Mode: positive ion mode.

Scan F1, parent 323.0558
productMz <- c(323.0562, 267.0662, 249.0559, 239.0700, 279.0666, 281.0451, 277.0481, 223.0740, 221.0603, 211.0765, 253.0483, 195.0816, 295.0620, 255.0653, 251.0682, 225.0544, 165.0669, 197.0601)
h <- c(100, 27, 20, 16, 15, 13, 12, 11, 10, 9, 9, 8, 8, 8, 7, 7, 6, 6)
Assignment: Likely formula C18H10O6 ([M+H]+, ion C18H11O6+). tR 3.8 min.

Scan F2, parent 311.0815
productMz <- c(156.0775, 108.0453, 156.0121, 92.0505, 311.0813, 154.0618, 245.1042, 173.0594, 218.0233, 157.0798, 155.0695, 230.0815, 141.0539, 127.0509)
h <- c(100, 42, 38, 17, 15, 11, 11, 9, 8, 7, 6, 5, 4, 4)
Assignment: [M+H]+ of C12H14N4O4S, probably Sulfadimethoxine, COc1cc(NS(=O)(=O)c2ccc(N)cc2)nc(OC)n1. tR 3.9 min.
Peaks:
311.0813 C12H15N4O4S+ (precursor)
245.1042 C12H13N4O2+ loss of H2O2S
218.0233 C6H8N3O4S+ loss of C6H7N
156.0775 C6H10N3O2+
156.0121 C6H6NO2S+
154.0618 C6H8N3O2+
127.0509 C5H7N2O2+
108.0453 C6H6NO+
92.0505 C6H6N+
Candidates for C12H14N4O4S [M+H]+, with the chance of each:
Sulfadimethoxine, COc1cc(NS(=O)(=O)c2ccc(N)cc2)nc(OC)n1 79%
sulphamoprine, COc1cc(OC)nc(NS(=O)(=O)c2ccc(N)cc2)n1 9%
Sulfadoxine, COc1ncnc(NS(=O)(=O)c2ccc(N)cc2)c1OC 5%
not listed 7%

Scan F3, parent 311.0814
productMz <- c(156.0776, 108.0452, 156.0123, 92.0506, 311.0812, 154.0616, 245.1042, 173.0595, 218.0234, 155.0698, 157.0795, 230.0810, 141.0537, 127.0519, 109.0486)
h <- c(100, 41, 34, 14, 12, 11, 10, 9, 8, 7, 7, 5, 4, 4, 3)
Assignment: [M+H]+ of C12H14N4O4S, probably Sulfadimethoxine, COc1cc(NS(=O)(=O)c2ccc(N)cc2)nc(OC)n1. tR 3.9 min.
Peaks:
311.0812 C12H15N4O4S+ (precursor)
245.1042 C12H13N4O2+ loss of H2O2S
218.0234 C6H8N3O4S+ loss of C6H7N
156.0776 C6H10N3O2+
156.0123 C6H6NO2S+
154.0616 C6H8N3O2+
127.0519 C5H7N2O2+
108.0452 C6H6NO+
92.0506 C6H6N+
Candidates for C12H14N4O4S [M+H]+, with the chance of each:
Sulfadimethoxine, COc1cc(NS(=O)(=O)c2ccc(N)cc2)nc(OC)n1 79%
sulphamoprine, COc1cc(OC)nc(NS(=O)(=O)c2ccc(N)cc2)n1 9%
Sulfadoxine, COc1ncnc(NS(=O)(=O)c2ccc(N)cc2)c1OC 5%
not listed 7%

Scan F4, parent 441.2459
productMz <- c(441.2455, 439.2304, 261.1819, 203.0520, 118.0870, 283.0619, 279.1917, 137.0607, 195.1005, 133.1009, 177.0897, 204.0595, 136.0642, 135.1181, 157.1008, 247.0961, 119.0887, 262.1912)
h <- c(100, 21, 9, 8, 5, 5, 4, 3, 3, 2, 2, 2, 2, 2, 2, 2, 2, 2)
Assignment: Tentative composition C21H38NaO8+. A better scan would help confirm this. tR 3.9 min.

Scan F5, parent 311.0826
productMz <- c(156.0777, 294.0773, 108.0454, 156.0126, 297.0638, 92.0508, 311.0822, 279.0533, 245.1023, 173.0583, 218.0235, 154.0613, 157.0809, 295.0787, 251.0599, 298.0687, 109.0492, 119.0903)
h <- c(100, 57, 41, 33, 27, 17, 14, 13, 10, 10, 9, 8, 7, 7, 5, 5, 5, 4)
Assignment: Tentatively Sulfadimethoxine, COc1cc(NS(=O)(=O)c2ccc(N)cc2)nc(OC)n1 (C12H14N4O4S, [M+H]+). tR 4.0 min.
Peaks:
311.0822 C12H15N4O4S+ (precursor)
251.0599 C10H11N4O2S+ loss of C2H4O2
218.0235 C6H8N3O4S+ loss of C6H7N
156.0777 C6H10N3O2+
156.0126 C6H6NO2S+
154.0613 C6H8N3O2+
108.0454 C6H6NO+
92.0508 C6H6N+
Candidates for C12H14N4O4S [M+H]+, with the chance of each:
Sulfadimethoxine, COc1cc(NS(=O)(=O)c2ccc(N)cc2)nc(OC)n1 58%
Sulfadoxine, COc1ncnc(NS(=O)(=O)c2ccc(N)cc2)c1OC 16%
sulphamoprine, COc1cc(OC)nc(NS(=O)(=O)c2ccc(N)cc2)n1 14%
not listed 12%

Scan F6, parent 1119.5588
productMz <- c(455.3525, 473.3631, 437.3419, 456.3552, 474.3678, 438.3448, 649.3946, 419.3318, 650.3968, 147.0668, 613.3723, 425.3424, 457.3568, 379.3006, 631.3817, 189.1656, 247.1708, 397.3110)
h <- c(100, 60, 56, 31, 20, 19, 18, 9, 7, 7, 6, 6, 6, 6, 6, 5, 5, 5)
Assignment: [M+H]+ of C54H86O24; a weak lead is CC1OC(OC2C(OC3C(OC4CCC5(C)C(CCC6(C)C5CC=C5C7CC(C)(COC8OC(CO)C(O)C(O)C8O)CC(=O)C7(C)CCC56C)C4(C)CO)OC(C(=O)O)C(O)C3O)OC(CO)C(O)C2O)C(O)C(O)C1O or something close to it. tR 4.0 min.
Peaks:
649.3946 C36H57O10+
473.3631 C30H49O4+
455.3525 C30H47O3+
437.3419 C30H45O2+
425.3424 C29H45O2+
419.3318 C30H43O+
397.3110 C27H41O2+
379.3006 C27H39O+
247.1708 C16H23O2+
189.1656 C14H21+
147.0668 C6H11O4+
Candidates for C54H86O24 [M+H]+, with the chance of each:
CC1OC(OC2C(OC3C(OC4CCC5(C)C(CCC6(C)C5CC=C5C7CC(C)(COC8OC(CO)C(O)C(O)C8O)CC(=O)C7(C)CCC56C)C4(C)CO)OC(C(=O)O)C(O)C3O)OC(CO)C(O)C2O)C(O)C(O)C1O 11%
not listed 89%

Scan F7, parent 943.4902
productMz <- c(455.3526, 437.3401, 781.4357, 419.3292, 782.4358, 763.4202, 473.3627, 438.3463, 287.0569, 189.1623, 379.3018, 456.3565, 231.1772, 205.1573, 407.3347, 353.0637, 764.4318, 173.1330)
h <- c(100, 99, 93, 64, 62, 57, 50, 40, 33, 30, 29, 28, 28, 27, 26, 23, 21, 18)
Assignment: [M+H]+ of C47H74O19; a weak lead is CC1(C)CC2C3=CCC4C5(C)CCC(OC6OC(C(=O)O)C(O)C(O)C6OC6OCC(O)C(O)C6O)C(C)(CO)C5CCC4(C)C3(C)CCC2(C)C(=O)C1OC1OC(CO)C(O)C(O)C1O or something close to it. tR 4.1 min.

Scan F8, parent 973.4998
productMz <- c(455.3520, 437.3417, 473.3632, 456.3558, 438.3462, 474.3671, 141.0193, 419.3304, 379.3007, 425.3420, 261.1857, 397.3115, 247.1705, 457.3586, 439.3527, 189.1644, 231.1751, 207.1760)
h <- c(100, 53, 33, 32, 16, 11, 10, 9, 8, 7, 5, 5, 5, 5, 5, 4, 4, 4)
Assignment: [M+H]+ of C48H76O20; a weak lead is CC1(C)CCC2(C(=O)OC3OC(CO)C(O)C(O)C3O)CCC3(C)C(=CCC4C5(C)CCC(OC6OC(C(=O)O)C(O)C(O)C6OC6OC(CO)C(O)C(O)C6O)C(C)(CO)C5CCC43C)C2C1 or something close to it. tR 4.2 min.
Peaks:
473.3632 C30H49O4+
455.3520 C30H47O3+
437.3417 C30H45O2+
425.3420 C29H45O2+
397.3115 C27H41O2+
379.3007 C27H39O+
261.1857 C17H25O2+
247.1705 C16H23O2+
231.1751 C16H23O+
207.1760 C14H23O+
189.1644 C14H21+
141.0193 C6H5O4+
Candidates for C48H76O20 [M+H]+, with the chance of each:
CC1(C)CCC2(C(=O)OC3OC(CO)C(O)C(O)C3O)CCC3(C)C(=CCC4C5(C)CCC(OC6OC(C(=O)O)C(O)C(O)C6OC6OC(CO)C(O)C(O)C6O)C(C)(CO)C5CCC43C)C2C1 18%
not listed 82%

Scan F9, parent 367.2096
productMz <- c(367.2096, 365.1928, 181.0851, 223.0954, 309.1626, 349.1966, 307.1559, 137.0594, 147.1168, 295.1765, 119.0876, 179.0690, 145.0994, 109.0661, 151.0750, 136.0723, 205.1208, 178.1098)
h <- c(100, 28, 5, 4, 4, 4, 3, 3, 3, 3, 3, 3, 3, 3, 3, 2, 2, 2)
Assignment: Tentative composition C18H32NaO6+. A better scan would help confirm this. tR 4.2 min.

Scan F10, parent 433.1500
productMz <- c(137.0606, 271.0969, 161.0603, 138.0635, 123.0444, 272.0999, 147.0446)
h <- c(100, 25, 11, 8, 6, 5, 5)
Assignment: Likely Medicocarpin, COc1ccc2c(c1)OC1c3ccc(OC4OC(CO)C(O)C(O)C4O)cc3OCC21 or a close isomer (C22H24O9, [M+H]+). Class: Isoflavonoids. tR 4.2 min.
Peaks:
271.0969 C16H15O4+
161.0603 C10H9O2+
147.0446 C9H7O2+
137.0606 C8H9O2+
123.0444 C7H7O2+
Candidates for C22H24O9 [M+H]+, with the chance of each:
Medicocarpin, COc1ccc2c(c1)OC1c3ccc(OC4OC(CO)C(O)C(O)C4O)cc3OCC21 74%
not listed 26%

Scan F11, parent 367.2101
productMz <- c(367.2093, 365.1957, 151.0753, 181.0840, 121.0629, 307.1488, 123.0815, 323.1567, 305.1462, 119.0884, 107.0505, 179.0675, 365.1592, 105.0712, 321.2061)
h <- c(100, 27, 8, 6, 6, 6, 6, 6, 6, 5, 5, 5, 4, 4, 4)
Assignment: Candidate ion formulas, none certain: C18H32NaO6+ (61% of fragment height). Losses from the precursor: CH2O2 to 321.2061. Small ions: 123.0815 C8H11O+, 107.0505 C7H7O+, 105.0712 C8H9+. tR 4.3 min.

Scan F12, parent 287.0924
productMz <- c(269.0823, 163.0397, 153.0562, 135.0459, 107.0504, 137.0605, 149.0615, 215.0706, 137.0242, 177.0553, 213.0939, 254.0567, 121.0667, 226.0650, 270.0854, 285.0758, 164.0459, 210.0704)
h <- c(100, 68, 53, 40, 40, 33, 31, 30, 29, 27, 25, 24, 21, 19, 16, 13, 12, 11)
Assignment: [M+H]+ of C16H14O5; a weak lead is Vestitone, COc1ccc(C2COc3cc(O)ccc3C2=O)c(O)c1 or something close to it. tR 4.4 min.
Peaks:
269.0823 C16H13O4+ loss of H2O
226.0650 C14H10O3+•
215.0706 C13H11O3+ loss of C3H4O2
177.0553 C10H9O3+
163.0397 C9H7O3+
153.0562 C8H9O3+
149.0615 C9H9O2+
137.0605 C8H9O2+
137.0242 C7H5O3+
107.0504 C7H7O+
Candidates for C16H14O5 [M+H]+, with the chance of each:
Vestitone, COc1ccc(C2COc3cc(O)ccc3C2=O)c(O)c1 41%
6alpha-Hydroxymedicarpin, COc1ccc2c(c1)OC1c3ccc(O)cc3OCC21O 6%
not listed 53%

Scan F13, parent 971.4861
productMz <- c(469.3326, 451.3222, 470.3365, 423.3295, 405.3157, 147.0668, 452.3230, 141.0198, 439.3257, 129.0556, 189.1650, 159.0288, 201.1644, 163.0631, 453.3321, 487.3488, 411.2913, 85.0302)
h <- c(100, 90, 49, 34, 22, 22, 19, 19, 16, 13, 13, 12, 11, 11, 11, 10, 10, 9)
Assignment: [M+H]+ of C48H74O20; a weak lead is CC1OC(OC2C(OC3C(OC4CCC5(C)C(CCC6(C)C5CC=C5C7CC(C)(C(=O)O)CC(=O)C7(C)CCC56C)C4(C)CO)OC(C(=O)O)C(O)C3O)OC(CO)C(O)C2O)C(O)C(O)C1O or something close to it. Class: Prenol lipids. tR 4.4 min.
Peaks:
469.3326 C30H45O4+
451.3222 C30H43O3+
439.3257 C29H43O3+
423.3295 C29H43O2+
411.2913 C27H39O3+
405.3157 C29H41O+
201.1644 C15H21+
189.1650 C14H21+
159.0288 C6H7O5+
147.0668 C6H11O4+
141.0198 C6H5O4+
129.0556 C6H9O3+

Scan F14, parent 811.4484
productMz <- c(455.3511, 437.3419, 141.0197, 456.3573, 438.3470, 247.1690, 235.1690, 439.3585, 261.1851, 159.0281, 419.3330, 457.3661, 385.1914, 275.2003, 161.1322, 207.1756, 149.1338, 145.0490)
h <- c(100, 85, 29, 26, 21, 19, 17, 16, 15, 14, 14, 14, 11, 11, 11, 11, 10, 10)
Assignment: Tentative composition C42H67O15+. A better scan would help confirm this. tR 4.7 min.

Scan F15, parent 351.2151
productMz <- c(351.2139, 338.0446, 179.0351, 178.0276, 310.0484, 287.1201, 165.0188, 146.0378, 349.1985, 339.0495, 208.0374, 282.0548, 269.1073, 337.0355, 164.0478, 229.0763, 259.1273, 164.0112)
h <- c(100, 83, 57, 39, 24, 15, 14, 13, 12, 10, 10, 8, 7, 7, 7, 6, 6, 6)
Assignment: Tentative composition C18H32NaO5+. The call may need more than this one scan. tR 4.7 min.

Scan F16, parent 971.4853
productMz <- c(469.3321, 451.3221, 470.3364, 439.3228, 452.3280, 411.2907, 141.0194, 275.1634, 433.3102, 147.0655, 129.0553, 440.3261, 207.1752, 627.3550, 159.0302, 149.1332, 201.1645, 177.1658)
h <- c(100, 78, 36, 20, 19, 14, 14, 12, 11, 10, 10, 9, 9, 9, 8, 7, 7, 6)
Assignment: [M+H]+ of C48H74O20; a weak lead is CC1OC(OC2C(OC3C(OC4CCC5(C)C(CCC6(C)C5CC=C5C7CC(C)(C(=O)O)CC(=O)C7(C)CCC56C)C4(C)CO)OC(C(=O)O)C(O)C3O)OC(CO)C(O)C2O)C(O)C(O)C1O or something close to it. tR 4.8 min.
Peaks:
627.3550 C36H51O9+
469.3321 C30H45O4+
451.3221 C30H43O3+
439.3228 C29H43O3+
433.3102 C30H41O2+
411.2907 C27H39O3+
207.1752 C14H23O+
201.1645 C15H21+
177.1658 C13H21+
159.0302 C6H7O5+
149.1332 C11H17+
147.0655 C6H11O4+
141.0194 C6H5O4+
129.0553 C6H9O3+

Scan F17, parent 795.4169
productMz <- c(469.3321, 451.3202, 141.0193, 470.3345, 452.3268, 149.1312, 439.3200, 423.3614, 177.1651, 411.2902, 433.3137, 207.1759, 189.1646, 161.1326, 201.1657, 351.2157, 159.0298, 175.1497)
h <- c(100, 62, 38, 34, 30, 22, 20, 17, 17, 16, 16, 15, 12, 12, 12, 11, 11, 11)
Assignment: Likely formula C41H62O15 ([M+H]+, ion C41H63O15+). tR 4.8 min.
Peaks:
469.3321 C30H45O4+
433.3137 C30H41O2+
411.2902 C27H39O3+
207.1759 C14H23O+
201.1657 C15H21+
189.1646 C14H21+
177.1651 C13H21+
175.1497 C13H19+
161.1326 C12H17+
159.0298 C6H7O5+
141.0193 C6H5O4+
Candidates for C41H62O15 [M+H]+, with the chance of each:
Cloversaponin V, CC1(C(=O)O)CC(=O)C2(C)CCC3(C)C(=CCC4C5(C)CCC(OC6OC(C(=O)O)C(O)C(O)C6OC6OCC(O)C(O)C6O)C(C)(CO)C5CCC43C)C2C1 18%
not listed 82%

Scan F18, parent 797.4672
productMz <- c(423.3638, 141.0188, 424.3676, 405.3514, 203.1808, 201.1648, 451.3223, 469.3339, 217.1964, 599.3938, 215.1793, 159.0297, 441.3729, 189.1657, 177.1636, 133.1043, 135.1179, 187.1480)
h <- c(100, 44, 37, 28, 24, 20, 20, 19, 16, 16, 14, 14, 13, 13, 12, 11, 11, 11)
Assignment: [M+H]+ of C42H68O14; a weak lead is Soyasaponin III, CC1(C)CC(O)C2(C)CCC3(C)C(=CCC4C5(C)CCC(OC6OC(C(=O)O)C(O)C(O)C6OC6OC(CO)C(O)C(O)C6O)C(C)(CO)C5CCC43C)C2C1 or something close to it. tR 4.9 min.
Peaks:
469.3339 C30H45O4+
451.3223 C30H43O3+
441.3729 C30H49O2+
423.3638 C30H47O+
217.1964 C16H25+
203.1808 C15H23+
201.1648 C15H21+
189.1657 C14H21+
159.0297 C6H7O5+
141.0188 C6H5O4+
135.1179 C10H15+
Candidates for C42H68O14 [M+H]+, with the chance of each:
Soyasaponin III, CC1(C)CC(O)C2(C)CCC3(C)C(=CCC4C5(C)CCC(OC6OC(C(=O)O)C(O)C(O)C6OC6OC(CO)C(O)C(O)C6O)C(C)(CO)C5CCC43C)C2C1 65%
CC1(C)CC2C3=CCC4C5(C)CCC(OC6OC(C(=O)O)C(O)C(O)C6OC6OC(CO)C(O)C(O)C6O)C(C)(CO)C5CCC4(C)C3(C)CCC2(C)CC1O 7%
not listed 28%

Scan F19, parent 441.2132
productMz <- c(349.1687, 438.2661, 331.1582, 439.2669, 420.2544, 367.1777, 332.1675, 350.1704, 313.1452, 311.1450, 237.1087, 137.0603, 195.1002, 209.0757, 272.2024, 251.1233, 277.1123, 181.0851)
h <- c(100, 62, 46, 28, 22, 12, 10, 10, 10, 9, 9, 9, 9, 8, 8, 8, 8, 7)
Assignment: No annotation. tR 5.0 min.

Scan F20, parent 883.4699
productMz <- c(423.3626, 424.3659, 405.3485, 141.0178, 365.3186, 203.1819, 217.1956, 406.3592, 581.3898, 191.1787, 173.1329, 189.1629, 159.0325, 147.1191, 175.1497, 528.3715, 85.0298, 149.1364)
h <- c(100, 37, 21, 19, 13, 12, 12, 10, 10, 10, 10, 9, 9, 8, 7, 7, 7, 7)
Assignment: Tentative composition C45H71O17+. tR 5.3 min.
Peaks:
423.3626 C30H47O+
217.1956 C16H25+
203.1819 C15H23+
175.1497 C13H19+
173.1329 C13H17+
85.0298 C4H5O2+

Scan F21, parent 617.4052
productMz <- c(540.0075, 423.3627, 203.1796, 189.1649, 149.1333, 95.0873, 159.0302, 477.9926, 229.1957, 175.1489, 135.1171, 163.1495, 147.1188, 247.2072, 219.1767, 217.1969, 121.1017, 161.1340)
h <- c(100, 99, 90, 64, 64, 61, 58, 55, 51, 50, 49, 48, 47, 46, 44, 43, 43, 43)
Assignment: Composition C36H57O8+; not identified further. tR 5.3 min.
Peaks:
423.3627 C30H47O+
247.2072 C17H27O+
229.1957 C17H25+
219.1767 C15H23O+
217.1969 C16H25+
203.1796 C15H23+
189.1649 C14H21+
175.1489 C13H19+
163.1495 C12H19+
161.1340 C12H17+
159.0302 C6H7O5+
149.1333 C11H17+
135.1171 C10H15+
121.1017 C9H13+
Candidates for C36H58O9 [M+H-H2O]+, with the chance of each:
soyasapogenol B 3-O-beta-glucuronide, CC1(C)CC(O)C2(C)CCC3(C)C(=CCC4C5(C)CCC(OC6OC(C(=O)O)C(O)C(O)C6O)C(C)(CO)C5CCC43C)C2C1 21%
not listed 79%

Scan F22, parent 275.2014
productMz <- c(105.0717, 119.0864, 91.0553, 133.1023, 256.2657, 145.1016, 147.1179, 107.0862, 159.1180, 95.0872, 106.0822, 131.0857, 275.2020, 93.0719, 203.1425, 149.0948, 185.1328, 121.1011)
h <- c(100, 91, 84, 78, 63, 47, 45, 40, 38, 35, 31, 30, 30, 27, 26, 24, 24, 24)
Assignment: Composition C18H27O2+; not identified further. Class: Fatty Acyls. tR 5.4 min.
Peaks:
275.2020 C18H27O2+ (precursor)
185.1328 C14H17+ loss of C4H10O2
159.1180 C12H15+
147.1179 C11H15+
145.1016 C11H13+
133.1023 C10H13+
131.0857 C10H11+
121.1011 C9H13+
119.0864 C9H11+
107.0862 C8H11+
91.0553 C7H7+

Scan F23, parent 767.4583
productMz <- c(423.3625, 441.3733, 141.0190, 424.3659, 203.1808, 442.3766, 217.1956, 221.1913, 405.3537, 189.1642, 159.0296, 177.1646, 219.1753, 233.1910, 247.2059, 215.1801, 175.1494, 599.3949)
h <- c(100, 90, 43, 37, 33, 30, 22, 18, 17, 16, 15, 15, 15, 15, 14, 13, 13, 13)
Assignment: Likely Soyasaponin IV, CC1(C)CC(O)C2(C)CCC3(C)C(=CCC4C5(C)CCC(OC6OC(C(=O)O)C(O)C(O)C6OC6OCC(O)C(O)C6O)C(C)(CO)C5CCC43C)C2C1 or a close isomer (C41H66O13, [M+H]+). tR 5.4 min.
Peaks:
599.3949 C36H55O7+
441.3733 C30H49O2+
423.3625 C30H47O+
405.3537 C30H45+
247.2059 C17H27O+
233.1910 C16H25O+
221.1913 C15H25O+
219.1753 C15H23O+
217.1956 C16H25+
215.1801 C16H23+
203.1808 C15H23+
189.1642 C14H21+
177.1646 C13H21+
175.1494 C13H19+
159.0296 C6H7O5+
141.0190 C6H5O4+
Candidates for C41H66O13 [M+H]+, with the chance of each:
Soyasaponin IV, CC1(C)CC(O)C2(C)CCC3(C)C(=CCC4C5(C)CCC(OC6OC(C(=O)O)C(O)C(O)C6OC6OCC(O)C(O)C6O)C(C)(CO)C5CCC43C)C2C1 31%
CC1(C)CC(O)C2(C)CCC3(C)C(=CCC4C5(C)CCC(OC6OC(C(=O)O)C(O)C(O)C6OC6OC(CO)C(O)C6O)C(C)(CO)C5CCC43C)C2C1 5%
not listed 64%

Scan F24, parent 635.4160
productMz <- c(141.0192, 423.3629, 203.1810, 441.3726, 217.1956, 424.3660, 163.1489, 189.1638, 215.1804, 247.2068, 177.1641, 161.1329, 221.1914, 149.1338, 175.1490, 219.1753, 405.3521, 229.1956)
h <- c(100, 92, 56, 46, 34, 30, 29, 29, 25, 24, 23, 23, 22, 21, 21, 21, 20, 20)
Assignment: Likely formula C36H58O9 ([M+H]+, ion C36H59O9+). tR 5.4 min.
Peaks:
423.3629 C30H47O+
405.3521 C30H45+
247.2068 C17H27O+
229.1956 C17H25+
221.1914 C15H25O+
219.1753 C15H23O+
217.1956 C16H25+
215.1804 C16H23+
203.1810 C15H23+
189.1638 C14H21+
177.1641 C13H21+
175.1490 C13H19+
163.1489 C12H19+
161.1329 C12H17+
149.1338 C11H17+
141.0192 C6H5O4+
Candidates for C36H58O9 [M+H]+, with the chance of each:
soyasapogenol B 3-O-beta-glucuronide, CC1(C)CC(O)C2(C)CCC3(C)C(=CCC4C5(C)CCC(OC6OC(C(=O)O)C(O)C(O)C6O)C(C)(CO)C5CCC43C)C2C1 17%
not listed 83%

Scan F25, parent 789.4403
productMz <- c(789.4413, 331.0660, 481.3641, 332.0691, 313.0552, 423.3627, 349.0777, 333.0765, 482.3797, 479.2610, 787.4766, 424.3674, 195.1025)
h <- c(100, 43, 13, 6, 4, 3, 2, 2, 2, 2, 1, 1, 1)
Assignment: Likely Soyasaponin IV, CC1(C)CC(O)C2(C)CCC3(C)C(=CCC4C5(C)CCC(OC6OC(C(=O)O)C(O)C(O)C6OC6OCC(O)C(O)C6O)C(C)(CO)C5CCC43C)C2C1 or a close isomer (C41H66O13, [M+Na]+). tR 5.4 min.
Peaks:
789.4413 C41H66NaO13+ (precursor)
313.0552 C11H14NaO9+
Candidates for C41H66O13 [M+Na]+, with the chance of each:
Soyasaponin IV, CC1(C)CC(O)C2(C)CCC3(C)C(=CCC4C5(C)CCC(OC6OC(C(=O)O)C(O)C(O)C6OC6OCC(O)C(O)C6O)C(C)(CO)C5CCC43C)C2C1 22%
not listed 78%

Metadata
Source: Ceratotherium simum simum
Mass spectrometer: maXis
Study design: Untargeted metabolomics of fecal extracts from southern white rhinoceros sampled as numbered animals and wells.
Material: feces
Extract: methanol
Method: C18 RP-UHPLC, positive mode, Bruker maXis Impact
Dataset: SD Zoo - TheWilds - Maxis
